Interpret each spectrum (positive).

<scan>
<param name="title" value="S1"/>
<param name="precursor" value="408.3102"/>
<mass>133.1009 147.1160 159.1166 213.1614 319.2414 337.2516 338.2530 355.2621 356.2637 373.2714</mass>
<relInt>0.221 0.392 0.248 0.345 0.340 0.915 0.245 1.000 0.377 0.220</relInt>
<annotation>"C10H13+" "C11H15+" "C12H15+" "" "C24H31+ (H11NO4 lost)" "C24H33O+ (H9NO3 lost)" "" "C24H35O2+ (2 H2O + NH3 lost)" "" "C24H37O3+ (H2O + NH3 lost)"</annotation>
</scan>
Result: [M+NH4]+ of C24H38O4; a weak lead is 7alpha-hydroxy-3-oxo-5beta-cholan-24-oate, CC(CCC(=O)O)C1CCC2C3C(O)CC4CC(=O)CCC4(C)C3CCC12C or something close to it. It comes off at 198 s.
Candidates for C24H38O4 [M+NH4]+, with the chance of each: 7alpha-hydroxy-3-oxo-5beta-cholan-24-oate, CC(CCC(=O)O)C1CCC2C3C(O)CC4CC(=O)CCC4(C)C3CCC12C, p=0.39; 12alpha-hydroxy-3-oxo-5beta-cholan-24-oate, CC(CCC(=O)O)C1CCC2C3CCC4CC(=O)CCC4(C)C3CC(O)C12C, p=0.24; 3beta-Hydroxy-11-oxo-5beta-cholan-24-oic Acid, CC(CCC(=O)O)C1CCC2C3CCC4CC(O)CCC4(C)C3C(=O)CC12C, p=0.06; CC(CCC(=O)O)C1CCC2C3CC(=O)C4CC(O)CCC4(C)C3CCC12C, p=0.05; none of these, p=0.26

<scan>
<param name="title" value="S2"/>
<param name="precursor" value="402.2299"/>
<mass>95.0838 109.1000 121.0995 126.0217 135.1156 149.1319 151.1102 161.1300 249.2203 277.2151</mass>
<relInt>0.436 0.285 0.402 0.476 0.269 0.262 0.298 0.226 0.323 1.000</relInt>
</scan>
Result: Ion formula C20H36NO5S+; adduct and structure open. A better scan would help confirm this. It comes off at 168 s.

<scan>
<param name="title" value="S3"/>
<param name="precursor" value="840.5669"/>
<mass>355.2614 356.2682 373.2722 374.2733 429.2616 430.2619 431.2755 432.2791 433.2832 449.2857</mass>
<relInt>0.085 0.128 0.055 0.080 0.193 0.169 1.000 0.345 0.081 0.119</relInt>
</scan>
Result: Ion formula C48H80NaO10+; adduct and structure open. The selected precursor is its M+1 isotope peak. It comes off at 160 s.

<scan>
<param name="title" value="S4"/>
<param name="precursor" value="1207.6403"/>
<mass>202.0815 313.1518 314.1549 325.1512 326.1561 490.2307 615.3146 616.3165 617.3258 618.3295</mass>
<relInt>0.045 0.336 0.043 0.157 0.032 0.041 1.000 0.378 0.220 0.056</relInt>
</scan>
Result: Ion formula C66H88N8NaO12+; adduct and structure open. Much of the strong signal is not assigned to this ion. It comes off at 168 s.

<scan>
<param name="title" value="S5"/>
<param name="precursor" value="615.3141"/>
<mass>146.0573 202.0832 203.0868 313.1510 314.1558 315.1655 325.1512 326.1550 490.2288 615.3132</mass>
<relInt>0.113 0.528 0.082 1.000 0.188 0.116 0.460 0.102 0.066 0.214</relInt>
<annotation>"C7H9NNaO+" "C10H13NNaO2+" "" "C16H22N2NaO3+" "" "" "C17H22N2NaO3+" "" "C26H33N3NaO5+ (C7H11NO lost)" "precursor"</annotation>
</scan>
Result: [M+Na]+ of C33H44N4O6; best candidate, uncertain: Urobilinogen, CCC1=C(C)C(Cc2[nH]c(Cc3[nH]c(CC4NC(=O)C(C)=C4CC)c(C)c3CCC(=O)O)c(CCC(=O)O)c2C)NC1=O. It comes off at 164 s.
Candidates for C33H44N4O6 [M+Na]+, with the chance of each: Urobilinogen, CCC1=C(C)C(Cc2[nH]c(Cc3[nH]c(CC4NC(=O)C(C)=C4CC)c(C)c3CCC(=O)O)c(CCC(=O)O)c2C)NC1=O, p=0.57; CCC1=C(C)C(Cc2[nH]c(Cc3[nH]c(CC4NC(=O)C(CC)=C4C)c(C)c3CCC(=O)O)c(CCC(=O)O)c2C)NC1=O, p=0.16; none of these, p=0.27

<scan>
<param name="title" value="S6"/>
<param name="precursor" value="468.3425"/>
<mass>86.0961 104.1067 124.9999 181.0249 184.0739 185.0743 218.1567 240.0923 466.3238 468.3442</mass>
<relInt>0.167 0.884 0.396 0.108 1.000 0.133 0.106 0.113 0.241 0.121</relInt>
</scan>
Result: By mass alone: 104.1067 C5H14NO+, 86.0961 C5H12N+. Formula: undetermined. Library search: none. It comes off at 209 s.

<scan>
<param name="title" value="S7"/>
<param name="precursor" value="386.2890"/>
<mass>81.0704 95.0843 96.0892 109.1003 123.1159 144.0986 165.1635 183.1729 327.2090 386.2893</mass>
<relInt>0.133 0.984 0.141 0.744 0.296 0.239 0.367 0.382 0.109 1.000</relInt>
<annotation>"C6H9+" "C7H11+" "" "C8H13+" "C9H15+" "" "C12H21+" "C12H23O+" "" "precursor"</annotation>
</scan>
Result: Ion formula C21H40NO5+; adduct and structure open. A better scan would help confirm this. It comes off at 164 s.
Candidates for C21H36O5 [M+NH4]+, with the chance of each: Carboprost, CCCCCC(C)(O)C=CC1C(O)CC(O)C1CC=CCCCC(=O)O, p=0.07; COC(=O)C(C)C1CCC(C)(CCC2=C(C)C(OC)CCC2(C)C)OO1, p=0.06; none of these, p=0.87

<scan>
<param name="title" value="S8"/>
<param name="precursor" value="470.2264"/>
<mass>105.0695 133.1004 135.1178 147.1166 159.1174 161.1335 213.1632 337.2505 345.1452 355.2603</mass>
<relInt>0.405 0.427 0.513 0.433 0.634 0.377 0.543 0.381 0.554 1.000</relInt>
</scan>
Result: By mass alone: 147.1166 C11H15+, 133.1004 C10H13+, 105.0695 C8H9+. Formula: undetermined. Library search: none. It comes off at 138 s.

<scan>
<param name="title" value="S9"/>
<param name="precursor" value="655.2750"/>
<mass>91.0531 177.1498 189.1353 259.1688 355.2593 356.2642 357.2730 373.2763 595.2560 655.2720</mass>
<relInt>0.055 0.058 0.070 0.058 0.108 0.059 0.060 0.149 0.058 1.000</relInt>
<annotation>"C7H7+" "C12H19N+•" "" "C17H23O2+" "" "" "" "" "" "precursor"</annotation>
</scan>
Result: Tentative composition C36H39N4O8+. It comes off at 157 s.

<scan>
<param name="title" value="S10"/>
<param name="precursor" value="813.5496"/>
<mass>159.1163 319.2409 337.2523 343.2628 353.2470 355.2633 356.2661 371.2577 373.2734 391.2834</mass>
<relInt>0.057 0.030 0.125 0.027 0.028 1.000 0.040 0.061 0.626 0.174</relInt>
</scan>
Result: Tentative composition C48H77O10+. A better scan would help confirm this. It comes off at 152 s.

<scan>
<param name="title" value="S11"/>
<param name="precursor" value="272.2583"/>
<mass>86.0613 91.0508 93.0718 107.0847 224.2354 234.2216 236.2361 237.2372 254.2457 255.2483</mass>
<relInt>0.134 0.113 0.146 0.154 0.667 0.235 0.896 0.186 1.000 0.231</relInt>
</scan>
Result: Likely formula C16H33NO2 ([M+H]+, ion C16H34NO2+). It comes off at 169 s.

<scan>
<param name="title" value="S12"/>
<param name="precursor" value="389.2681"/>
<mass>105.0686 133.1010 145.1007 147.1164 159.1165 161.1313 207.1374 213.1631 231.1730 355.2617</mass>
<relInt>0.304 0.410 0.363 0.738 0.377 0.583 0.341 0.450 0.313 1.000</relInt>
<annotation>"C8H9+" "C10H13+" "C11H13+" "C11H15+" "C12H15+" "C12H17+" "C13H19O2+ (C11H18O2 lost)" "C16H21+ (C8H16O4 lost)" "C16H23O+ (C8H14O3 lost)" ""</annotation>
</scan>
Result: Ion formula C24H37O4+; adduct and structure open. It comes off at 156 s.

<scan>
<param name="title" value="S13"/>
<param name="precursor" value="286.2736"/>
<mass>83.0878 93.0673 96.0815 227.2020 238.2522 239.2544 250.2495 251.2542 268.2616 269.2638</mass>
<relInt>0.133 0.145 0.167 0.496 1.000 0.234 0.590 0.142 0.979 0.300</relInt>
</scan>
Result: Ion formula C17H36NO2+; adduct and structure open. It comes off at 181 s.

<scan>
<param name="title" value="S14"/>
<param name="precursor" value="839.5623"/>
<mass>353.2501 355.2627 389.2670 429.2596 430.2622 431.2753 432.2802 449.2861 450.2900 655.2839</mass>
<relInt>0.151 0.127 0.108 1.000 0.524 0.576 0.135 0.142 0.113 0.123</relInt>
<annotation>"" "C24H35O2+" "C24H37O4+" "C24H38NaO5+" "" "C24H40NaO5+" "" "C24H42NaO6+" "C33H38O+•" ""</annotation>
</scan>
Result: Tentative composition C48H80NaO10+. It comes off at 155 s.

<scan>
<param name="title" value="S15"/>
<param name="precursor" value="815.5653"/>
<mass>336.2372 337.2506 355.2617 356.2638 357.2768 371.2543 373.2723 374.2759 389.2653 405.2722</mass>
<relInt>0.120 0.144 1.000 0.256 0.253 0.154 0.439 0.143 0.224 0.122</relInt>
<annotation>"" "C24H33O+" "C24H35O2+" "" "C24H37O2+" "" "C24H37O3+" "" "" ""</annotation>
</scan>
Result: Tentative composition C48H79O10+. It comes off at 162 s.

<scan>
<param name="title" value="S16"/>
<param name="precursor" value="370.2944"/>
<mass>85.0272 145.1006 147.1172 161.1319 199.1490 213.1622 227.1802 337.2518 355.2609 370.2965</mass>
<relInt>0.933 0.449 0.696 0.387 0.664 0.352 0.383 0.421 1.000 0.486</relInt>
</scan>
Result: Ion formula C21H40NO4+; adduct and structure open. A better scan would help confirm this. It comes off at 184 s.

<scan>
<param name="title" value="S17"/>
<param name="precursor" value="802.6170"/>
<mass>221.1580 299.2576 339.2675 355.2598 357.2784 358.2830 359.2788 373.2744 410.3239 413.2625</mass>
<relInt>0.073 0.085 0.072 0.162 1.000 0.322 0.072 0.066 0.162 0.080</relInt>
<annotation>"" "C18H35O3+" "C24H35O+" "" "C24H37O2+" "" "C20H39O5+" "" "C24H44NO4+" ""</annotation>
</scan>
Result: Likely ChenoDeoxyCholic acid, CC(CCC(=O)O)C1CCC2C3C(O)CC4CC(O)CCC4(C)C3CCC12C or a close isomer (C24H40O4, [2M+NH4]+). This ion alone may not settle the call. It comes off at 190 s.

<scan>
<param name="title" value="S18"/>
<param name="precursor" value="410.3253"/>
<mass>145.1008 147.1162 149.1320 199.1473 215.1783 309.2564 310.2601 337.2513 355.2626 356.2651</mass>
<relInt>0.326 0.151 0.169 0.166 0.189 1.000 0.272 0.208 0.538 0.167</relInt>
<annotation>"C11H13+" "C11H15+" "C11H17+" "C15H19+" "C16H23+ (C8H21NO4 lost)" "C23H33+ (CH11NO4 lost)" "" "" "" ""</annotation>
</scan>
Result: [M+NH4]+ of C24H40O4; a weak lead is Deoxycholic acid, CC(CCC(=O)O)C1CCC2C3CCC4CC(O)CCC4(C)C3CC(O)C12C or something close to it. Likely class: Steroids and steroid derivatives. It comes off at 177 s.
Candidates for C24H40O4 [M+NH4]+, with the chance of each: Deoxycholic acid, CC(CCC(=O)O)C1CCC2C3CCC4CC(O)CCC4(C)C3CC(O)C12C, p=0.06; CC(CCC(=O)O)C1CCC2C3CCC4CC(O)CCC4(C)C3C(O)CC12C, p=0.05; 11beta,12beta-Dihydroxy-5beta-cholan-24-oic Acid, CC(CCC(=O)O)C1CCC2C3CCC4CCCCC4(C)C3C(O)C(O)C12C, p=0.04; 3-keto Petromyzonol, CC(CCCO)C1CCC2C3C(O)CC4CC(=O)CCC4(C)C3CC(O)C12C, p=0.04; CC(CCC(=O)O)C1CC(O)C2C3CCC4CC(O)CCC4(C)C3CCC12C, p=0.03; none of these, p=0.78

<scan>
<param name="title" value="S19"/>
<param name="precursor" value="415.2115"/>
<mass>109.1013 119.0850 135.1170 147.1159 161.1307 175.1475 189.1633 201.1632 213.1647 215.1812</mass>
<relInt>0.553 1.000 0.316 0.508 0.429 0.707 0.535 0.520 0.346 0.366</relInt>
<annotation>"C8H13+" "C9H11+" "C10H15+" "C11H15+" "" "C13H19+" "C14H21+" "C15H21+" "" ""</annotation>
</scan>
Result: Tentative composition C24H31O6+. It comes off at 185 s.

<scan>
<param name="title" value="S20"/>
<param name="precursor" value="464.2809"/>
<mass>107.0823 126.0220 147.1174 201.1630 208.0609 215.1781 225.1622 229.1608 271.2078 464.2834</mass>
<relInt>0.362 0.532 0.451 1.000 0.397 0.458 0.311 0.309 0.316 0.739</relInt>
<annotation>"" "C2H8NO3S+" "" "C15H21+" "" "C16H23+" "C17H21+" "C13H25OS+" "C16H31OS+ (C10H11NO3 lost)" "precursor"</annotation>
</scan>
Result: [M+H-2H2O]+ of C26H45NO6S; a weak lead is Taurochenodeoxycholic acid, CC(CCC(=O)NCCS(=O)(=O)O)C1CCC2C3C(O)CC4CC(O)CCC4(C)C3CCC12C or something close to it. A better scan would help confirm this. It comes off at 135 s.
Candidates, with the chance of each: CC(CCC(=O)NCCS(=O)(=O)O)C1CCC2C3CC=C4CC(O)CCC4(C)C3CCC12C as [M+H-H2O]+, p=0.12; Taurochenodeoxycholic acid, CC(CCC(=O)NCCS(=O)(=O)O)C1CCC2C3C(O)CC4CC(O)CCC4(C)C3CCC12C as [M+H-2H2O]+, p=0.06; Taurodeoxycholic acid, CC(CCC(=O)NCCS(=O)(=O)O)C1CCC2C3CCC4CC(O)CCC4(C)C3CC(O)C12C as [M+H-2H2O]+, p=0.04; none of these, p=0.78

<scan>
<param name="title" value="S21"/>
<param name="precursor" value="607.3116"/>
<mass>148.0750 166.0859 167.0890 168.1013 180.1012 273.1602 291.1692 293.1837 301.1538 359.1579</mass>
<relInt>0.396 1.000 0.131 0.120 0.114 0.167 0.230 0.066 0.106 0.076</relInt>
<annotation>"C9H10NO+" "C9H12NO2+" "" "C9H14NO2+" "C10H14NO2+" "" "C16H23N2O3+" "C16H25N2O3+" "C17H21N2O3+" "C19H23N2O5+"</annotation>
</scan>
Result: Likely formula C33H42N4O7 ([M+H]+, ion C33H43N4O7+). Likely class: Tetrapyrroles and derivatives. It comes off at 146 s.

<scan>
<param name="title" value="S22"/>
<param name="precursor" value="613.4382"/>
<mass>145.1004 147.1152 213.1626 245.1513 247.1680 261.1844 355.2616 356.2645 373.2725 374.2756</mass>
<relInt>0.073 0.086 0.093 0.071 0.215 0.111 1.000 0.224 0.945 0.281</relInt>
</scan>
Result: By mass alone: 145.1004 C11H13+. Formula: undetermined. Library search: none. It comes off at 158 s.

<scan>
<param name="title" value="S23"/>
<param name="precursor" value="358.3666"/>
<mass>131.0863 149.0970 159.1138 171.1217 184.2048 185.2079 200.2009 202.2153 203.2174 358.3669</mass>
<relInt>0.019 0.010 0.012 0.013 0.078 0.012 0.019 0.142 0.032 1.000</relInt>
<annotation>"" "" "" "" "C12H26N+ (C10H22O2 lost)" "" "C12H26NO+ (C10H22O lost)" "C12H28NO+ (C10H20O lost)" "" "precursor"</annotation>
</scan>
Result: Likely formula C22H48NO2 ([M]+, ion C22H48NO2+). A better scan would help confirm this. It comes off at 141 s.
Candidates for C22H48NO2 [M]+, with the chance of each: C[N+](C)(CCCCCCCCCCO)CCCCCCCCCCO (in silico), p=0.17; none of these, p=0.83

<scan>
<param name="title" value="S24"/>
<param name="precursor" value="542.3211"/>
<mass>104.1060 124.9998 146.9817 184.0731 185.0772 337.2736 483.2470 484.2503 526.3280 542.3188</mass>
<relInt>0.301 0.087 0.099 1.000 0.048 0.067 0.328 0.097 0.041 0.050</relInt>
<annotation>"C5H14NO+" "" "C2H5NaO4P+" "" "" "" "C23H41NaO7P+ (C3H9N lost)" "" "" "precursor"</annotation>
</scan>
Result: Tentative composition C26H50NNaO7P+. It comes off at 204 s.

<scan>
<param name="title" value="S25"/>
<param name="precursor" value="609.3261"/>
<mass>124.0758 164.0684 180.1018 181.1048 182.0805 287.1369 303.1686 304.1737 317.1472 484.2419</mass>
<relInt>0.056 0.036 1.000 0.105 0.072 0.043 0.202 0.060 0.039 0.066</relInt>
<annotation>"C7H10NO+" "" "C10H14NO2+" "" "C9H12NO3+" "C16H19N2O3+" "C17H23N2O3+" "" "" "C26H34N3O6+ (C7H11NO lost)"</annotation>
</scan>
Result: Likely formula C33H44N4O7 ([M+H]+, ion C33H45N4O7+). It comes off at 141 s.
Candidates for C33H44N4O7 [M+H]+, with the chance of each: CCC1=C(C)C(Cc2[nH]c(Cc3[nH]c(CC4NC(=O)C(C)=C4CCO)c(C)c3CCC(=O)O)c(CCC(=O)O)c2C)NC1=O, p=0.30; CC=C1C(=O)NC(Cc2[nH]c(Cc3[nH]c(=CC4NC(=O)C(C)C4CC)c(=CO)c3CCC(=O)O)c(CCC(=O)O)c2C)C1C, p=0.04; CCC1C(=O)NC(Cc2[nH]c(Cc3[nH]c(C=C4NC(=O)C(C)C4CC)c(C)c3CCC(=O)O)c(CCC(=O)O)c2C)C1=CO, p=0.04; none of these, p=0.62

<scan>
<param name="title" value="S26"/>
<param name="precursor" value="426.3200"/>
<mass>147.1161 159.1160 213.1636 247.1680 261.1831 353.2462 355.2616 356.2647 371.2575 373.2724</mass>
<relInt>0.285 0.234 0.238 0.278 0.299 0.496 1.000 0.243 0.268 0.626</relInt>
<annotation>"C11H15+" "C12H15+" "C16H21+" "" "" "" "C24H35O2+ (H9NO3 lost)" "" "" "C24H37O3+ (2 H2O + NH3 lost)"</annotation>
</scan>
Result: Likely cholic acid, CC(CCC(=O)O)C1CCC2C3C(O)CC4CC(O)CCC4(C)C3CC(O)C12C or a close isomer (C24H40O5, [M+NH4]+). It comes off at 144 s.
Candidates for C24H40O5 [M+NH4]+, with the chance of each: cholic acid, CC(CCC(=O)O)C1CCC2C3C(O)CC4CC(O)CCC4(C)C3CC(O)C12C, p=0.12; 3alpha,11beta,12beta-Trihydroxy-5beta-cholan-24-oic Acid, CC(CCC(=O)O)C1CCC2C3CCC4CC(O)CCC4(C)C3C(O)C(O)C12C, p=0.05; 1,3,12-Trihydroxycholan-24-oic acid, CC(CCC(=O)O)C1CCC2C3CCC4CC(O)CC(O)C4(C)C3CC(O)C12C, p=0.05; 3a,4b,12a-Trihydroxy-5b-cholanoic acid, CC(CCC(=O)O)C1CCC2C3CCC4C(O)C(O)CCC4(C)C3CC(O)C12C, p=0.04; avicholic acid, CC(CCC(=O)O)C1C(O)CC2C3C(O)CC4CC(O)CCC4(C)C3CCC21C, p=0.04; none of these, p=0.70

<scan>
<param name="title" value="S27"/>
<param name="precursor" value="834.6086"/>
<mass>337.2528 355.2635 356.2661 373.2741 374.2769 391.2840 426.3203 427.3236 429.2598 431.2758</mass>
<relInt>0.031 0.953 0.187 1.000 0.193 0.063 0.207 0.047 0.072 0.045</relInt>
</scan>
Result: Ion formula C48H84NO10+; adduct and structure open. It comes off at 159 s.

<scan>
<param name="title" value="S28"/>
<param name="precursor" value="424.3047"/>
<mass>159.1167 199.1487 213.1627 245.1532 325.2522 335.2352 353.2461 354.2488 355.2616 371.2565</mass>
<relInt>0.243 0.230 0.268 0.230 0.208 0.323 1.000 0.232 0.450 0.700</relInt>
<annotation>"C12H15+" "" "C16H21+" "" "C23H33O+ (CH9NO4 lost)" "C24H31O+ (H11NO4 lost)" "C24H33O2+ (H9NO3 lost)" "" "" "C24H35O3+ (2 H2O + NH3 lost)"</annotation>
</scan>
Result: [M+NH4]+ of C24H38O5; best candidate, uncertain: 3-alpha-7-beta-12-keto, CC(CCC(=O)O)C1CCC2C3C(O)CC4CC(O)CCC4(C)C3CC(=O)C12C. Likely class: Steroids and steroid derivatives. It comes off at 150 s.
Candidates for C24H38O5 [M+NH4]+, with the chance of each: 3-alpha-7-beta-12-keto, CC(CCC(=O)O)C1CCC2C3C(O)CC4CC(O)CCC4(C)C3CC(=O)C12C, p=0.54; CC(CCC(=O)O)C1CCC2C3CCC4CC(O)CC(=O)C4(C)C3CC(O)C12C, p=0.08; CC(CCC(=O)O)C1CCC2C3CC(O)C4CC(O)CCC4(C)C3CC(=O)C12C, p=0.05; none of these, p=0.33

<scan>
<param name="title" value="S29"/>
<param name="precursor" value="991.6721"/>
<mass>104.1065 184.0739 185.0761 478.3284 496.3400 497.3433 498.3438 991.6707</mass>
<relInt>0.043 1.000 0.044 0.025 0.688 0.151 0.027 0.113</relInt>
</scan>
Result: Ion formula C48H101N2O14P2+; adduct and structure open. It comes off at 211 s.

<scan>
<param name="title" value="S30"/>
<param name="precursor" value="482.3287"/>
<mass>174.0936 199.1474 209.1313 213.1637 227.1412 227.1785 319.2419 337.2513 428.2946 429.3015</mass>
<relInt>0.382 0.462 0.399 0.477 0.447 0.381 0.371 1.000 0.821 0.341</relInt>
<annotation>"C8H16NOS+" "C15H19+" "C16H17+" "C16H21+" "C16H19O+" "C17H23+" "C24H31+ (C3H17NO4S lost)" "C24H33O+ (C3H15NO3S lost)" "" "C24H45O4S+ (C3H3N lost)"</annotation>
</scan>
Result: [M+H]+ of C27H47NO4S; best candidate, uncertain: CSCCNC(=O)CCC(C)C1CCC2C3C(O)CC4CC(O)CCC4(C)C3CC(O)C12C. It comes off at 165 s.
Candidates for C27H47NO4S [M+H]+, with the chance of each: CSCCNC(=O)CCC(C)C1CCC2C3C(O)CC4CC(O)CCC4(C)C3CC(O)C12C, p=0.50; CSCCNC(=O)CCC(C)C1CCC2C3C(O)C(O)C4CC(O)CCC4(C)C3CCC12C, p=0.09; none of these, p=0.41

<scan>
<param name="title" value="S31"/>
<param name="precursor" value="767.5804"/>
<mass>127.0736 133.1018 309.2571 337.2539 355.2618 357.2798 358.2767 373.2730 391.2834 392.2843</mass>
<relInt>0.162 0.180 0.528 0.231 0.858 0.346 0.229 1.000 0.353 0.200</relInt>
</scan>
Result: Tentative composition C48H79O7+. It comes off at 177 s.

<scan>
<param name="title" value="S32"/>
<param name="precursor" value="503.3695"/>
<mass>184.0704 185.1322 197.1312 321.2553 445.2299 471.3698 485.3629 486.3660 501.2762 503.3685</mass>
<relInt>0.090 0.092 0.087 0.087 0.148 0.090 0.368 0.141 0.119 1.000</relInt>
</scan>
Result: Formula: undetermined. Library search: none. It comes off at 203 s.

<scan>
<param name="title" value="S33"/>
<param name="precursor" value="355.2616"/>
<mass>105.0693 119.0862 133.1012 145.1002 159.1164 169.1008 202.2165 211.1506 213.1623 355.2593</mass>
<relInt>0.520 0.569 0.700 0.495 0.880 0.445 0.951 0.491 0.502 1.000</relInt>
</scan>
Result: By mass alone: 169.1008 C13H13+, 159.1164 C12H15+, 145.1002 C11H13+, 105.0693 C8H9+. Formula: undetermined. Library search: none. It comes off at 139 s.

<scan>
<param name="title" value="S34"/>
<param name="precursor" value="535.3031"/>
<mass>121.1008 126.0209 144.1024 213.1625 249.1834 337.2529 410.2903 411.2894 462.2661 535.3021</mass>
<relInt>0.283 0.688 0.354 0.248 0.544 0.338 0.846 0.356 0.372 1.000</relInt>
<annotation>"C9H13+" "C2H8NO3S+" "" "C16H21+" "C16H25O2+" "" "C20H44NO5S+ (C5H3NO3 lost)" "" "" "precursor"</annotation>
</scan>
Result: Likely formula C25H46N2O8S ([M+H]+, ion C25H47N2O8S+). It comes off at 137 s.
Candidates for C25H46N2O8S [M+H]+, with the chance of each: C[N+](C)(C)CC(CC(=O)[O-])OC(=O)CCCCCCCC=CCCCCCC(=O)NCCS(=O)(=O)O (in silico), p=0.21; none of these, p=0.79

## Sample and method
Organism or sample type: Mus musculus
Acquired on: impact
Study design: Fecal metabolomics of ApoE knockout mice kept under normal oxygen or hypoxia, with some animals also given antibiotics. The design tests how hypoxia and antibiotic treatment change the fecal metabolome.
Genotype: ApoE knockout
Material: feces
Title: ApoE-Knockout Mice Hypoxia Antibiotics
Repository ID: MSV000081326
